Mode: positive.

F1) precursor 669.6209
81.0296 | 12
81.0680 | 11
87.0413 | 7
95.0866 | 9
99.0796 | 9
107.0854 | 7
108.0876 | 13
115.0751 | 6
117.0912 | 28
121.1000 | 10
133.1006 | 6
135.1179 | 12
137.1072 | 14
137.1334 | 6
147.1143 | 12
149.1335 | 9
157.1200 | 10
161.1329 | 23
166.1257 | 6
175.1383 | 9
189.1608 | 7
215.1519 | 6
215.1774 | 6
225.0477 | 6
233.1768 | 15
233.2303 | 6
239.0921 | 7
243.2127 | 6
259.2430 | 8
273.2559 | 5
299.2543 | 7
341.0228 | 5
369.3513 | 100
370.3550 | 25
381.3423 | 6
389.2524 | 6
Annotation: Tentative composition C45H81O3+. Retention 506 s.
Possible structures for C45H80O3 [M+H]+ (probability): CCCCCCC(O)CCCCCCCCCCC(=O)OC1CCC2(C)C(=CCC3C2CCC2(C)C(C(C)CCCC(C)C)CCC32)C1, p=0.29 | CCCCCCCCCCCCCCCCCOC(=O)OC1CCC2(C)C(=CCC3C2CCC2(C)C(C(C)CCCC(C)C)CCC32)C1, p=0.08 | CC(C)CCCC(C)C1CCC2C3CC=C4CC(OC(=O)CCCCCCCCCCCCCCCCCO)CCC4(C)C3CCC12C, p=0.06 | other, p=0.57
Assigned peaks: 99.0796 = C6H11O+ | 107.0854 = C8H11+ | 115.0751 = C6H11O2+ | 117.0912 = C6H13O2+ | 133.1006 = C10H13+ | 137.1334 = C10H17+ | 149.1335 = C11H17+ | 161.1329 = C12H17+ | 259.2430 = C19H31+ | 273.2559 = C20H33+ | 369.3513 = C27H45+

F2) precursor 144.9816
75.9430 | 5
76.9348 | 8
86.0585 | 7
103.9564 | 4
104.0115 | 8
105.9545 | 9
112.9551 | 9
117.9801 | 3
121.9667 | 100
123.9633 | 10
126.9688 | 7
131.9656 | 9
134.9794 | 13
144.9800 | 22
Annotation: Likely inorganic or metal-containing ion. A better scan would help confirm this. Retention 492 s.

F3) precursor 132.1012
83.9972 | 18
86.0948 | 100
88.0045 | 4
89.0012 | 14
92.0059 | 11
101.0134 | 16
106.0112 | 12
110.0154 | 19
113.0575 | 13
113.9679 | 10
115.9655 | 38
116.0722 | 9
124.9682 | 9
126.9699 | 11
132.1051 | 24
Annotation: Tentative composition C6H14NO2+. Much of the strong signal is not assigned to this ion. Retention 499 s.

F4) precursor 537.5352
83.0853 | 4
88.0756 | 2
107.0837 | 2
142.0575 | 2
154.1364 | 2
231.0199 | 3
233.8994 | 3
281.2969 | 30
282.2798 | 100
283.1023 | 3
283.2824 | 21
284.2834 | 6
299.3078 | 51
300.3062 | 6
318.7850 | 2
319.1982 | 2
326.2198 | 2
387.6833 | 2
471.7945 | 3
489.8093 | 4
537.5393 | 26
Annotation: Tentatively N-[2-(hexadecanoylamino)ethyl]hexadecanamide, CCCCCCCCCCCCCCCC(=O)NCCNC(=O)CCCCCCCCCCCCCCC or a related isomer (C34H68N2O2, [M+H]+). A better scan would help confirm this. Retention 510 s.
Possible structures for C34H68N2O2 [M+H]+ (probability): N-[2-(hexadecanoylamino)ethyl]hexadecanamide, CCCCCCCCCCCCCCCC(=O)NCCNC(=O)CCCCCCCCCCCCCCC, p=0.61 | other, p=0.39
Assigned peaks: 281.2969 = C18H37N2+ | 282.2798 = C18H36NO+ | 537.5393 = precursor

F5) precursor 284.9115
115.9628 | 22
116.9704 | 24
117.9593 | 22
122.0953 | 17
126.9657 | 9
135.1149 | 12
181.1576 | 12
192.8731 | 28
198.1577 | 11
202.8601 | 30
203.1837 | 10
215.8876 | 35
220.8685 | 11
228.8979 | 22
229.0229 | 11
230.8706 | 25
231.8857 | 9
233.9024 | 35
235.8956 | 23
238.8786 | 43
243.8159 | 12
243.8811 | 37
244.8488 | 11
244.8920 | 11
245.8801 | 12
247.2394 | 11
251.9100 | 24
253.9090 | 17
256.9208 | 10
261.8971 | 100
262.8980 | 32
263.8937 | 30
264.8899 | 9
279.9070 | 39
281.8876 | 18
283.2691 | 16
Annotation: Likely inorganic or metal-containing ion. A better scan would help confirm this. Retention 495 s.

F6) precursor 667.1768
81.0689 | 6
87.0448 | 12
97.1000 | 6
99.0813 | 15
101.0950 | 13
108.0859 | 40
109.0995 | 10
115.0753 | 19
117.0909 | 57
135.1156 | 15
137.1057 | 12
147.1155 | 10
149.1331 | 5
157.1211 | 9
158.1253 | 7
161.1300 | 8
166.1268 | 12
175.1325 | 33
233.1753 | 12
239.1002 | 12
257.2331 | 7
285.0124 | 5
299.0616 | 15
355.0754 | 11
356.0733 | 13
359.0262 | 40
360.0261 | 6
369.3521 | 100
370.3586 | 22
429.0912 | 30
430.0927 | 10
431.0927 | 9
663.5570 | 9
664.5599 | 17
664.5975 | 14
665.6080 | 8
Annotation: Likely siloxane background ion. A better scan would help confirm this. Retention 507 s.

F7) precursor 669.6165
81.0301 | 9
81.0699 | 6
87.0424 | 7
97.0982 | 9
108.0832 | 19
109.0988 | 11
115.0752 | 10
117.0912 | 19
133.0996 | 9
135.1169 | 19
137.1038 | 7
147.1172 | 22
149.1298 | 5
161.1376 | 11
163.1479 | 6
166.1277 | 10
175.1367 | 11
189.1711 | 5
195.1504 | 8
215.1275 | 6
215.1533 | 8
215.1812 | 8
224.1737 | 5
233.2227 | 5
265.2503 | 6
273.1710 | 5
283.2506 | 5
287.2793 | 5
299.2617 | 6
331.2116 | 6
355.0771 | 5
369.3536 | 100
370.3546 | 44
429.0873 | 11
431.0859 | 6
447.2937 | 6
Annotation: Likely formula C45H80O3 ([M+H]+, ion C45H81O3+). Likely class: Steroids and steroid derivatives. Retention 504 s.
Possible structures for C45H80O3 [M+H]+ (probability): CCCCCCC(O)CCCCCCCCCCC(=O)OC1CCC2(C)C(=CCC3C2CCC2(C)C(C(C)CCCC(C)C)CCC32)C1, p=0.37 | CCCCCCCCCCCCCCCCCOC(=O)OC1CCC2(C)C(=CCC3C2CCC2(C)C(C(C)CCCC(C)C)CCC32)C1, p=0.10 | CC(C)CCCC(C)C1CCC2C3CC=C4CC(OC(=O)CCCCCCCCCCCCCCCCCO)CCC4(C)C3CCC12C, p=0.08 | other, p=0.45
Assigned peaks: 81.0699 = C6H9+ | 115.0752 = C6H11O2+ | 117.0912 = C6H13O2+ | 135.1169 = C10H15+ | 147.1172 = C11H15+ | 163.1479 = C12H19+ | 369.3536 = C27H45+

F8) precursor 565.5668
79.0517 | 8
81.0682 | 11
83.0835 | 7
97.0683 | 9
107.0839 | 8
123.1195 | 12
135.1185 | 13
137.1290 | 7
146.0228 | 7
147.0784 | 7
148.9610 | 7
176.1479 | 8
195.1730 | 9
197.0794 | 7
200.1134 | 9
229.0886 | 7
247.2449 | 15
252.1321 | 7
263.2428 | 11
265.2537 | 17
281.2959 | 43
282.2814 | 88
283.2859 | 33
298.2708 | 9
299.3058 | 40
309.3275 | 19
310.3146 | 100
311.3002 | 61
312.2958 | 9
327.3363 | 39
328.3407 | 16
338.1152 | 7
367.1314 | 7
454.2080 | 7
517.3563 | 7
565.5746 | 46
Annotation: Tentative composition C36H73N2O2+. Retention 502 s.

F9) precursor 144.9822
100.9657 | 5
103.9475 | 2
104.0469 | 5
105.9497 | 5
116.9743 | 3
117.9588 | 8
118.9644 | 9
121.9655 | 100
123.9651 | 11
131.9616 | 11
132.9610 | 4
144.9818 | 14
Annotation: Likely inorganic or metal-containing ion. Retention 494 s.

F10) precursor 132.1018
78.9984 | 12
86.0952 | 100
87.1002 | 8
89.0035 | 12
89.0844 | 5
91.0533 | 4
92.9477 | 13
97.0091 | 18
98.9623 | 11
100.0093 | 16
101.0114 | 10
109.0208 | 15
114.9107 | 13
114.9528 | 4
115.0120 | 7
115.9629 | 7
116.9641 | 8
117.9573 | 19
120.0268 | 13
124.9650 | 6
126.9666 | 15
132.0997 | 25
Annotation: Composition C6H14NO2+; not identified further. Much of the strong signal is not assigned to this ion. Retention 498 s.

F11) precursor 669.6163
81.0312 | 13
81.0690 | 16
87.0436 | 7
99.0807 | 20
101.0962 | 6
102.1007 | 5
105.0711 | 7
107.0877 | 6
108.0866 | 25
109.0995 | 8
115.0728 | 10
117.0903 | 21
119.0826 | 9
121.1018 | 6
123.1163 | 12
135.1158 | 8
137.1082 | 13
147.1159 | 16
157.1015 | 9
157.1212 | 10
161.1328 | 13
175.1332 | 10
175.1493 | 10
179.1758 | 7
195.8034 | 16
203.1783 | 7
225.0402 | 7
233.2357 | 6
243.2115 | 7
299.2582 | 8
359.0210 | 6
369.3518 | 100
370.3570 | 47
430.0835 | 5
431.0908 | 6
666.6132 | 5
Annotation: Tentative composition C45H81O3+. Retention 505 s.
Possible structures for C45H80O3 [M+H]+ (probability): CCCCCCC(O)CCCCCCCCCCC(=O)OC1CCC2(C)C(=CCC3C2CCC2(C)C(C(C)CCCC(C)C)CCC32)C1, p=0.38 | CCCCCCCCCCCCCCCCCOC(=O)OC1CCC2(C)C(=CCC3C2CCC2(C)C(C(C)CCCC(C)C)CCC32)C1, p=0.06 | CC(C)CCCC(C)C1CCC2C3CC=C4CC(OC(=O)CCCCCCCCCCCCCCCCCO)CCC4(C)C3CCC12C, p=0.03 | other, p=0.53
Assigned peaks: 81.0690 = C6H9+ | 87.0436 = C4H7O2+ | 99.0807 = C6H11O+ | 101.0962 = C6H13O+ | 117.0903 = C6H13O2+ | 121.1018 = C9H13+ | 123.1163 = C9H15+ | 135.1158 = C10H15+ | 147.1159 = C11H15+ | 157.1015 = C12H13+ | 161.1328 = C12H17+ | 175.1332 = C9H19O3+ | 175.1493 = C13H19+ | 203.1783 = C15H23+ | 243.2115 = C18H27+ | 299.2582 = C18H35O3+ | 369.3518 = C27H45+

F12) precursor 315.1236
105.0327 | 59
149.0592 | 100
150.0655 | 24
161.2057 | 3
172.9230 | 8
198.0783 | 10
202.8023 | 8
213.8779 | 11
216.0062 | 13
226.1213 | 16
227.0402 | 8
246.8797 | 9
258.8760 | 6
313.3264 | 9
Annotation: [M+H]+ of C18H18O5, probably Diethylene glycol dibenzoate, O=C(OCCOCCOC(=O)c1ccccc1)c1ccccc1. A better scan would help confirm this. Retention 495 s.
Possible structures for C18H18O5 [M+H]+ (probability): Diethylene glycol dibenzoate, O=C(OCCOCCOC(=O)c1ccccc1)c1ccccc1, p=0.72 | other, p=0.28
Assigned peaks: 105.0327 = C7H5O+ benzoyl | 149.0592 = C9H9O2+

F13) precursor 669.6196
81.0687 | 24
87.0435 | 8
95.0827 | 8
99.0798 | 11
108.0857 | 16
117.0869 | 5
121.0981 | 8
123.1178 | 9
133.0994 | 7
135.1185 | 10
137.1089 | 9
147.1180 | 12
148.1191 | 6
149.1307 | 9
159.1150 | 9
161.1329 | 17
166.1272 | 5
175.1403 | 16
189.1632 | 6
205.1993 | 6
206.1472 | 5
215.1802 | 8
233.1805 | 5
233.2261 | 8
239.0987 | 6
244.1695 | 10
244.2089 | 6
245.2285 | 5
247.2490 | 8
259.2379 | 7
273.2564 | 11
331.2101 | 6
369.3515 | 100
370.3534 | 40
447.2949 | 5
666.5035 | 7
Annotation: Tentative composition C45H81O3+. Retention 503 s.
Possible structures for C45H80O3 [M+H]+ (probability): CCCCCCC(O)CCCCCCCCCCC(=O)OC1CCC2(C)C(=CCC3C2CCC2(C)C(C(C)CCCC(C)C)CCC32)C1, p=0.29 | CCCCCCCCCCCCCCCCCOC(=O)OC1CCC2(C)C(=CCC3C2CCC2(C)C(C(C)CCCC(C)C)CCC32)C1, p=0.09 | CC(C)CCCC(C)C1CCC2C3CC=C4CC(OC(=O)CCCCCCCCCCCCCCCCCO)CCC4(C)C3CCC12C, p=0.08 | other, p=0.54
Assigned peaks: 87.0435 = C4H7O2+ | 99.0798 = C6H11O+ | 123.1178 = C9H15+ | 161.1329 = C12H17+ | 189.1632 = C14H21+ | 215.1802 = C16H23+ | 233.2261 = C17H29+ | 273.2564 = C20H33+ | 369.3515 = C27H45+

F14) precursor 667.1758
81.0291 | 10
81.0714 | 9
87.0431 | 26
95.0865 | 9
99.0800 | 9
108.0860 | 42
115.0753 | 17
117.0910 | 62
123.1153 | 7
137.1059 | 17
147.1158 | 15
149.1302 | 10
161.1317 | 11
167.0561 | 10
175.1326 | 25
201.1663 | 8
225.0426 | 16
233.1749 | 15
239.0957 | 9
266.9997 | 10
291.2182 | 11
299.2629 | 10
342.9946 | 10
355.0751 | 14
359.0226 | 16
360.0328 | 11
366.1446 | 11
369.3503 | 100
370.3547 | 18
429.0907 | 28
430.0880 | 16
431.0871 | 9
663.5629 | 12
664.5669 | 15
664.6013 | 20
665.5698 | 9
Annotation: Likely siloxane background ion. A better scan would help confirm this. Retention 510 s.

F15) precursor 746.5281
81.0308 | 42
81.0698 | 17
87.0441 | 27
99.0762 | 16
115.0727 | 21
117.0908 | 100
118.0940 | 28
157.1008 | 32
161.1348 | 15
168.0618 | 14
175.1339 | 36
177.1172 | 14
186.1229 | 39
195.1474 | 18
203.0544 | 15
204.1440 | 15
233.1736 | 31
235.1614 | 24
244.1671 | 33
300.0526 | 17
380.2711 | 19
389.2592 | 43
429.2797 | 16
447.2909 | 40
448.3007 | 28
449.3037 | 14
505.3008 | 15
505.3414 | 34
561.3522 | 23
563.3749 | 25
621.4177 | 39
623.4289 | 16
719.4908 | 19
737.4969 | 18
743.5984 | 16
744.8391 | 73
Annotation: Fragments with one fitting formula: 157.1008 C12H13+, 87.0441 C4H7O2+, 81.0698 C6H9+. Retention 497 s.

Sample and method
Organism: Homo sapiens
MS platform: maXis
Extract: 90% EtOH
Treatment: antibiotic use within <1 month
Clinical group: born by C-section
Material: stool
Project: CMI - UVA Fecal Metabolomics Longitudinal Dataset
Tags: CMI, GNPS, Fecal, Metabolomics
Repository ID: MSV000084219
